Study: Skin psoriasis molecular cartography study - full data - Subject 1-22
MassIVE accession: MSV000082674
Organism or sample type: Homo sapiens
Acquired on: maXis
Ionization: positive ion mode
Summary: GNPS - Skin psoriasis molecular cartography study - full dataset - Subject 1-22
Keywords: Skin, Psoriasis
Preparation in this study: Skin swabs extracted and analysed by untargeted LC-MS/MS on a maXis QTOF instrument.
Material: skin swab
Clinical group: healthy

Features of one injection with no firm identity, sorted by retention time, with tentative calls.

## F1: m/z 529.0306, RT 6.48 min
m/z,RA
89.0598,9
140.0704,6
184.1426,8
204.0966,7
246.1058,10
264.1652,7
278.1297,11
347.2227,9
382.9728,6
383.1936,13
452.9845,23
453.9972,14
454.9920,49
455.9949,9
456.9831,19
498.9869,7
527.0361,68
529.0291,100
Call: Neutral losses: C2H5NO2 to 453.9972. Small ions: 89.0598 C4H9O2+.

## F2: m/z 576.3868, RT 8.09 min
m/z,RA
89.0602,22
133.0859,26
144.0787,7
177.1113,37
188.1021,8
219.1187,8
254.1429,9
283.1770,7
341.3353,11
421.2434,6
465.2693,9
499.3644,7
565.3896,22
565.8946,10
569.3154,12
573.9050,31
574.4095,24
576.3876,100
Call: Small ions: 89.0602 C4H9O2+. Often a marker: 89.0602 (polyethylene glycol unit); isomers are possible.

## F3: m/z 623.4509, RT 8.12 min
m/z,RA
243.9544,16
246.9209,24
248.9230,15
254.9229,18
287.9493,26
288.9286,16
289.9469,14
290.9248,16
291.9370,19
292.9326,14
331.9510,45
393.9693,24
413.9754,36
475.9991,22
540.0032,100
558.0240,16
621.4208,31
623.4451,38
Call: Ion formula probably C36H63O8+.

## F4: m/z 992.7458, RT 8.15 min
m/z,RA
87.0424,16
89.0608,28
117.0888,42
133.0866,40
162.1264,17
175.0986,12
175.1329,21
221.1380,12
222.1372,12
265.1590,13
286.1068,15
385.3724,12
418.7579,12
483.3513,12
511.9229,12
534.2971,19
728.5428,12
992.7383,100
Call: Ion formula probably C50H106NO17+. This spectrum alone may not be enough to confirm it.

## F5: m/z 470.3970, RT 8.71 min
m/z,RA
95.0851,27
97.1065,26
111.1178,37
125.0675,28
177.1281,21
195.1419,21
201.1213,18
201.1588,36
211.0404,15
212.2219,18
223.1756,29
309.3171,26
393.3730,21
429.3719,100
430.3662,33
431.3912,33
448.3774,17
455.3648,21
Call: Small ions: 111.1178 C8H15+, 95.0851 C7H11+.

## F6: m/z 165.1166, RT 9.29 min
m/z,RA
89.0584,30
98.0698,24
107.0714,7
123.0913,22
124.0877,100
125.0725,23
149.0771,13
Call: No annotation.

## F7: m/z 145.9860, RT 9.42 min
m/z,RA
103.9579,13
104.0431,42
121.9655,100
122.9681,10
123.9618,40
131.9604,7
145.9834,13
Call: Reads as inorganic or metal-containing ion.

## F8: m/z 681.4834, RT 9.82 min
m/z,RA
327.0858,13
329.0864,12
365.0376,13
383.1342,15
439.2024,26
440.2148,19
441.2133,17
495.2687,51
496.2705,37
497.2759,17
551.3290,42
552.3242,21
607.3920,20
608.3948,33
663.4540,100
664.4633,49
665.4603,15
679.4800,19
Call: Ion formula probably C42H67NO4P+. What was isolated is the M+1 isotope of that ion.
